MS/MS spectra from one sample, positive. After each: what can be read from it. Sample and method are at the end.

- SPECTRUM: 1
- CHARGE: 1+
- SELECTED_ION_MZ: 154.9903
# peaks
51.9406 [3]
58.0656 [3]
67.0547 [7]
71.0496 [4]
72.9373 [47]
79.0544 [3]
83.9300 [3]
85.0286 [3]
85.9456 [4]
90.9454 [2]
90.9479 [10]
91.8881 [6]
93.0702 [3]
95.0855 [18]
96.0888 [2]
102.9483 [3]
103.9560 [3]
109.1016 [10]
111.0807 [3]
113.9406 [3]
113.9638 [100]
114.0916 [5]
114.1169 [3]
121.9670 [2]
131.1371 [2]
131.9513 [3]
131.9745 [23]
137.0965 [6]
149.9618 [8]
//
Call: Reads as inorganic or metal-containing ion. Elutes at 3.6 min.

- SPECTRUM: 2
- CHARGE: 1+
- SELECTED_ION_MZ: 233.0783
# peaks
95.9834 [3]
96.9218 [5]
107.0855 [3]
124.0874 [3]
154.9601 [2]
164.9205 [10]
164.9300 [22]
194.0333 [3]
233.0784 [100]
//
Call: Ion formula C11H14NaO4+; adduct and structure open. Another ion of the same compound would help confirm this. Elutes at 3.6 min.

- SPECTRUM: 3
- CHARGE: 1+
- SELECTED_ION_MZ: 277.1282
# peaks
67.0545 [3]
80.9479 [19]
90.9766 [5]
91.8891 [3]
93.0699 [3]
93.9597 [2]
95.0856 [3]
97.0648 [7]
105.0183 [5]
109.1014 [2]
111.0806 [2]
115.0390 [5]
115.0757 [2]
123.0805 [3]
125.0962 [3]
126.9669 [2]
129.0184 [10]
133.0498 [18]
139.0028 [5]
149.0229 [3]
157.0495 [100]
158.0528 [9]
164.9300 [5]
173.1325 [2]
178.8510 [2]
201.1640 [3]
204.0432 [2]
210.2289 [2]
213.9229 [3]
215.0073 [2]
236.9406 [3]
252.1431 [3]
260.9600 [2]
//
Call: Likely Triethyl citrate, CCOC(=O)CC(O)(CC(=O)OCC)C(=O)OCC (C12H20O7, [M+H]+). Likely class: Carboxylic acids and derivatives. Elutes at 3.6 min.
Annotated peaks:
- m/z 97.0648 C6H9O+
- m/z 105.0183 C3H5O4+
- m/z 115.0390 C5H7O3+
- m/z 129.0184 C5H5O4+
- m/z 133.0498 C5H9O4+
- m/z 157.0495 C7H9O4+
Candidates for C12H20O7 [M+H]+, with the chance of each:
- Triethyl citrate, CCOC(=O)CC(O)(CC(=O)OCC)C(=O)OCC 0.81
- something else 0.19

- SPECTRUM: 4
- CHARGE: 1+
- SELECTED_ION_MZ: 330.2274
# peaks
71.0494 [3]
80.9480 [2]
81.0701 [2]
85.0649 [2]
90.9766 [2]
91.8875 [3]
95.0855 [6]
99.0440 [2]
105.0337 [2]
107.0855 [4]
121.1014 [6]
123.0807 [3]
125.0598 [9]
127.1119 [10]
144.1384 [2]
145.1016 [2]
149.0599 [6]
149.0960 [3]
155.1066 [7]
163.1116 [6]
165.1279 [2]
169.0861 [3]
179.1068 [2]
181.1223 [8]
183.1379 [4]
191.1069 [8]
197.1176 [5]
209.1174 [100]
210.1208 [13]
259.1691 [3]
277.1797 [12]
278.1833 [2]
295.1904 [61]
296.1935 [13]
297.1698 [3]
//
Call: Likely formula C17H28O5 ([M+NH4]+, ion C17H32NO5+). Some main peaks are unassigned, so the spectrum may be mixed. Elutes at 3.6 min.

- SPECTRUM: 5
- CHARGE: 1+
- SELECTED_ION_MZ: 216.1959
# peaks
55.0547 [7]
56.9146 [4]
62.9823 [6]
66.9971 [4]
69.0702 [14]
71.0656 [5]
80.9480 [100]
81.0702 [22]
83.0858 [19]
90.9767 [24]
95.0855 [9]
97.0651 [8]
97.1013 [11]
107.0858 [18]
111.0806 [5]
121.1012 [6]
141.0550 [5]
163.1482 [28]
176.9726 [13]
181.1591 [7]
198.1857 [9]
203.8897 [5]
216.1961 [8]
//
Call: Ion formula C12H26NO2+; adduct and structure open. Some main peaks are unassigned, so the spectrum may be mixed. Elutes at 3.6 min.

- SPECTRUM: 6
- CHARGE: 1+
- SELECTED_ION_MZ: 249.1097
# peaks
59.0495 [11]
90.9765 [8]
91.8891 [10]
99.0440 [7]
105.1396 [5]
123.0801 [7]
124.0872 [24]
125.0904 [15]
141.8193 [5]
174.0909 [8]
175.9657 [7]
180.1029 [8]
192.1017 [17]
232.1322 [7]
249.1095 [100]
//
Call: Ion formula C12H18NaO4+; adduct and structure open. A better scan would help confirm this. Elutes at 3.6 min.

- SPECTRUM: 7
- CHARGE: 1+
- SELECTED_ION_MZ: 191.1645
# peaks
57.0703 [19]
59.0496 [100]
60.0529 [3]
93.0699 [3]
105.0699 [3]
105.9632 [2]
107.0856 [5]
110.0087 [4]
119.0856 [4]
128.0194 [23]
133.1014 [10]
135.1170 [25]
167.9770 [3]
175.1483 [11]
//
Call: Likely formula C10H22O3 ([M+H]+, ion C10H23O3+). Likely class: Organooxygen compounds. Elutes at 3.7 min.
Annotated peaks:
- m/z 57.0703 C4H9+
- m/z 59.0496 C3H7O+
- m/z 107.0856 C8H11+ (loss of C2H12O3)
Candidates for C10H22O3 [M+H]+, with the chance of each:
- 1-(1-butoxypropan-2-yloxy)propan-2-ol, CCCCOCC(C)OCC(C)O 0.17
- something else 0.83

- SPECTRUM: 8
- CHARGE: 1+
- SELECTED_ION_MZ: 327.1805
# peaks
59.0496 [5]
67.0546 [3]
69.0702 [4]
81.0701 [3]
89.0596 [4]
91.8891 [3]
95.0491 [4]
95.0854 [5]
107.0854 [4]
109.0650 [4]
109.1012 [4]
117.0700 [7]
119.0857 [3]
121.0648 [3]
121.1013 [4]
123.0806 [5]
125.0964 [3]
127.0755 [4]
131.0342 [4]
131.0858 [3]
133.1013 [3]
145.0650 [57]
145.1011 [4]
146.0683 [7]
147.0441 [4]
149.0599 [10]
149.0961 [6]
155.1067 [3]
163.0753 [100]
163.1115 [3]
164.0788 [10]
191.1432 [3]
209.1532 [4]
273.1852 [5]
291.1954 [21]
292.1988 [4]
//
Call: Tentative composition C17H27O6+. Elutes at 3.5 min.
Annotated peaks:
- m/z 59.0496 C3H7O+
- m/z 95.0854 C7H11+
- m/z 107.0854 C8H11+
- m/z 109.0650 C7H9O+
- m/z 117.0700 C9H9+
- m/z 121.1013 C9H13+
- m/z 123.0806 C8H11O+
- m/z 131.0342 C5H7O4+
- m/z 145.0650 C10H9O+
- m/z 145.1011 C11H13+
- m/z 149.0599 C9H9O2+
- m/z 149.0961 C10H13O+
- m/z 163.0753 C10H11O2+
- m/z 209.1532 C13H21O2+

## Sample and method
Organism or sample type: Homo sapiens
Acquired on: Q Exactive
Method: positive mode, Q Exactive
Clinical group: schizophrenia
Material: stool
Data set: Schizophrenia and aging study
MassIVE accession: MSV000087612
